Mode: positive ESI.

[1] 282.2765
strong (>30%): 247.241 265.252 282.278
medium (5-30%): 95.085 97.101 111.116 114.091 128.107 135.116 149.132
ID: A weak lead: FA 18:1 amide, C18H35NO, [M+H]+. Estimated probability 0.61. Observed at 0.0 min.
Peak assignments: m/z 95.085 C7H11+; m/z 97.101 C7H13+; m/z 111.116 C8H15+; m/z 114.091 C6H12NO+; m/z 128.107 C7H14NO+; m/z 135.116 C10H15+; m/z 149.132 C11H17+; m/z 247.241 C18H31+ (H2O + NH3 lost); m/z 265.252 C18H33O+ (NH3 lost); m/z 282.278 precursor

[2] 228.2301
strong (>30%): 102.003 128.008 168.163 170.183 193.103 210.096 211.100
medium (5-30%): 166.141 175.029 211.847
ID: Best ion formula, uncertain: C14H30NO+. A better scan would help confirm this. Some main peaks are unassigned, so the spectrum may be mixed. Observed at 0.1 min.

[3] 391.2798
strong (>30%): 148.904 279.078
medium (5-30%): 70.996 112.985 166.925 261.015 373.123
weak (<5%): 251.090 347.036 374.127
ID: Best ion formula, uncertain: C24H39O4+. A better scan would help confirm this. Some main peaks are unassigned, so the spectrum may be mixed. Observed at 0.1 min.

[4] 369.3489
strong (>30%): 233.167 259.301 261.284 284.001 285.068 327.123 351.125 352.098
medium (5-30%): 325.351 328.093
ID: The ion is C27H45+. A better scan would help confirm this. Some main peaks are unassigned, so the spectrum may be mixed. Observed at 0.1 min.

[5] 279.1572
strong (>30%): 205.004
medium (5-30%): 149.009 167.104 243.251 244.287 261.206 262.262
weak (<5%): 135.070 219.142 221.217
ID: The ion is C16H23O4+. A better scan would help confirm this. Some main peaks are unassigned, so the spectrum may be mixed. Observed at 0.2 min.

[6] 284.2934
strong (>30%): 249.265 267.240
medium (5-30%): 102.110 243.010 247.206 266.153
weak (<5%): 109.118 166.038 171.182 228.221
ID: Best ion formula, uncertain: C18H38NO+. Some main peaks are unassigned, so the spectrum may be mixed. Observed at 0.2 min.

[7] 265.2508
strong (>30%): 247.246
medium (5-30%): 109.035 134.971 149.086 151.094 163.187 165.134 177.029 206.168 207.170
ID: The ion is C18H33O+. A better scan would help confirm this. Some main peaks are unassigned, so the spectrum may be mixed. Observed at 0.2 min.

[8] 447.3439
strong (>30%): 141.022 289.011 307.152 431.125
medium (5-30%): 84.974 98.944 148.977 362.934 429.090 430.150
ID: Best ion formula, uncertain: C28H47O4+. A better scan would help confirm this. Some main peaks are unassigned, so the spectrum may be mixed. Observed at 0.2 min.

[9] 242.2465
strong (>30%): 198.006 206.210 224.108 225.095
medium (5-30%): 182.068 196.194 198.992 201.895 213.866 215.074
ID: Best ion formula, uncertain: C15H32NO+. A better scan would help confirm this. Some main peaks are unassigned, so the spectrum may be mixed. Observed at 0.3 min.

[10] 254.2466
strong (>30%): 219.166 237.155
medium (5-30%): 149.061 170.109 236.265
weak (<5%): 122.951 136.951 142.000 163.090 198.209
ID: The ion is C16H32NO+. A better scan would help confirm this. Some main peaks are unassigned, so the spectrum may be mixed. Observed at 0.4 min.

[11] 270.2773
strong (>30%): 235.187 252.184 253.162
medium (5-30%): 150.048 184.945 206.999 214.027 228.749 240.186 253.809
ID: Best ion formula, uncertain: C17H36NO+. Some main peaks are unassigned, so the spectrum may be mixed. Observed at 0.4 min.

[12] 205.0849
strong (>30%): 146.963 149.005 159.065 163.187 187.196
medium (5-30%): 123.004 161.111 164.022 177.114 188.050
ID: Likely inorganic or metal-containing ion. A better scan would help confirm this. Estimated probability 0.78. Observed at 0.4 min.

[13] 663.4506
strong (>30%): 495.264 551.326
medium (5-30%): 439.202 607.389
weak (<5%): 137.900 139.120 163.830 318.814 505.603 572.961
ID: [M+H]+ of C42H63O4P; probably Tris(2,4-di-tert-butylphenyl)phosphate, CC(C)(C)c1ccc(OP(=O)(Oc2ccc(C(C)(C)C)cc2C(C)(C)C)Oc2ccc(C(C)(C)C)cc2C(C)(C)C)c(C(C)(C)C)c1 or a near isomer. Estimated probability 0.75. Observed at 0.5 min.
Possible structures for C42H63O4P [M+H]+ (probability): Tris(2,4-di-tert-butylphenyl)phosphate, CC(C)(C)c1ccc(OP(=O)(Oc2ccc(C(C)(C)C)cc2C(C)(C)C)Oc2ccc(C(C)(C)C)cc2C(C)(C)C)c(C(C)(C)C)c1, p=0.40; tris(3,5-ditert-butylphenyl) phosphate, CC(C)(C)c1cc(OP(=O)(Oc2cc(C(C)(C)C)cc(C(C)(C)C)c2)Oc2cc(C(C)(C)C)cc(C(C)(C)C)c2)cc(C(C)(C)C)c1, p=0.04; something else, p=0.56
Peak assignments: m/z 439.202 C26H32O4P+; m/z 495.264 C30H40O4P+; m/z 551.326 C34H48O4P+; m/z 607.389 C38H56O4P+ (C4H8 lost)

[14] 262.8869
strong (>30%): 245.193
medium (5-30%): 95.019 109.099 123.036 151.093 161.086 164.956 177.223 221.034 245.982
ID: Likely inorganic or metal-containing ion. A better scan would help confirm this. Estimated probability 0.78. Observed at 0.6 min.

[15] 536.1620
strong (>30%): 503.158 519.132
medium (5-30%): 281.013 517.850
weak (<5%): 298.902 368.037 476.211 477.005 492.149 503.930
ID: Likely siloxane background ion. A better scan would help confirm this. Estimated probability 0.93. Observed at 0.6 min.

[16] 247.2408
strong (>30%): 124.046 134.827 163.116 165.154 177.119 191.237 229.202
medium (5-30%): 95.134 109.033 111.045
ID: Unknown. Observed at 0.6 min.

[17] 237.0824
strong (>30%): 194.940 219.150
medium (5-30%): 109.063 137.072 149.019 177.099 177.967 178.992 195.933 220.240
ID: Reads as calcium adduct ion (CaC8H21O3S+). A better scan would help confirm this. Estimated probability 0.88. Observed at 0.6 min.

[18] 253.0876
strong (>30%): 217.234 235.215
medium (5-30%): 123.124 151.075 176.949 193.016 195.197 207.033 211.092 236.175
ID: Fragments with one fitting formula: 151.075 C9H11O2+. Observed at 0.6 min.

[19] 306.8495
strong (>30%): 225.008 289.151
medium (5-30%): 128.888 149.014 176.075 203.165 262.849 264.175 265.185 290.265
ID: Likely inorganic or metal-containing ion. A better scan would help confirm this. Estimated probability 0.73. Observed at 0.6 min.

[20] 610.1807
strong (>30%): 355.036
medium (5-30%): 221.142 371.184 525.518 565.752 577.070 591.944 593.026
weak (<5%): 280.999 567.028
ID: Likely siloxane background ion. A better scan would help confirm this. Estimated probability 0.93. Observed at 0.7 min.

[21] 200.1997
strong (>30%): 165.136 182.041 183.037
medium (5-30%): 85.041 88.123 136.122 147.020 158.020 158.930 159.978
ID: Best ion formula, uncertain: C12H26NO+. Some main peaks are unassigned, so the spectrum may be mixed. Observed at 0.7 min.

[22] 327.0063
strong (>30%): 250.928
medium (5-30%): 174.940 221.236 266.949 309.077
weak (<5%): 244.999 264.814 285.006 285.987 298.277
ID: Best ion formula, uncertain: C9H19Cl3O4P+. A better scan would help confirm this. Some main peaks are unassigned, so the spectrum may be mixed. Observed at 0.7 min.

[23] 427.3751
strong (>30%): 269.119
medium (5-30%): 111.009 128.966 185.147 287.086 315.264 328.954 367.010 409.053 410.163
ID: Best ion formula, uncertain: C26H51O4+. A better scan would help confirm this. Some main peaks are unassigned, so the spectrum may be mixed. Observed at 0.8 min.

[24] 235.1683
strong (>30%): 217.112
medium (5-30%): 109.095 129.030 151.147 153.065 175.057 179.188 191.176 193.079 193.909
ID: Unknown. Observed at 0.8 min.

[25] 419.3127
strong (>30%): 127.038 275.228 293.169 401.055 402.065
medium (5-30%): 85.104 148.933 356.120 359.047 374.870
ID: Best ion formula, uncertain: C26H43O4+. Some main peaks are unassigned, so the spectrum may be mixed. Observed at 0.8 min.

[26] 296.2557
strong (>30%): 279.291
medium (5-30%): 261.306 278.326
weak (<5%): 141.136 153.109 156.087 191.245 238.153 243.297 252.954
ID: Best ion formula, uncertain: C18H34NO2+. A better scan would help confirm this. Some main peaks are unassigned, so the spectrum may be mixed. Observed at 0.8 min.

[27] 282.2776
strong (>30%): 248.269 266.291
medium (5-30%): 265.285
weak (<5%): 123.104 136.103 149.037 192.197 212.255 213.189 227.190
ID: Best ion formula, uncertain: C18H36NO+. A better scan would help confirm this. Some main peaks are unassigned, so the spectrum may be mixed. Observed at 1.1 min.

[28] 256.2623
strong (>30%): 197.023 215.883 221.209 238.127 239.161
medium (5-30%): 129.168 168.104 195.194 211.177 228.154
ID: Best ion formula, uncertain: C16H34NO+. A better scan would help confirm this. Some main peaks are unassigned, so the spectrum may be mixed. Observed at 1.1 min.

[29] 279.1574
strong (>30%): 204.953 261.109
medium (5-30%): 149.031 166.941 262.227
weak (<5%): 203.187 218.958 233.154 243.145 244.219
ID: Best ion formula, uncertain: C16H23O4+. A better scan would help confirm this. Some main peaks are unassigned, so the spectrum may be mixed. Observed at 1.2 min.

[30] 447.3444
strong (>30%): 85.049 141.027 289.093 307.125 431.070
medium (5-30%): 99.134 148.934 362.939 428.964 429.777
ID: Best ion formula, uncertain: C28H47O4+. A better scan would help confirm this. Some main peaks are unassigned, so the spectrum may be mixed. Observed at 1.2 min.

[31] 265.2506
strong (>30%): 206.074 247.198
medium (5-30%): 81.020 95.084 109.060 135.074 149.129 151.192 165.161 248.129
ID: Best ion formula, uncertain: C18H33O+. A better scan would help confirm this. Some main peaks are unassigned, so the spectrum may be mixed. Observed at 1.2 min.

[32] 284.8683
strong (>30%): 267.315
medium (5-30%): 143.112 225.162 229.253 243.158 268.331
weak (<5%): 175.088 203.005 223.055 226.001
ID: Likely inorganic or metal-containing ion. A better scan would help confirm this. Estimated probability 0.78. Observed at 1.2 min.

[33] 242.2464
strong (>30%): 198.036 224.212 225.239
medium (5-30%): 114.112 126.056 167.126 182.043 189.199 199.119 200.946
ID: Best ion formula, uncertain: C15H32NO+. Some main peaks are unassigned, so the spectrum may be mixed. Observed at 1.2 min.

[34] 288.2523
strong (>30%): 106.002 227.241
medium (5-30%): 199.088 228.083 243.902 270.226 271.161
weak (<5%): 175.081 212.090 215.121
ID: Best ion formula, uncertain: C16H34NO3+. A better scan would help confirm this. Some main peaks are unassigned, so the spectrum may be mixed. Observed at 1.3 min.

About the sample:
Source: Homo sapiens
Mass spectrometer: LTQ Orbitrap Velos
This injection: material: Calu-3 2B4 cells; method: lipidomics, positive mode; treatment: icMERS-CoV infection; time: 24 hours
Title: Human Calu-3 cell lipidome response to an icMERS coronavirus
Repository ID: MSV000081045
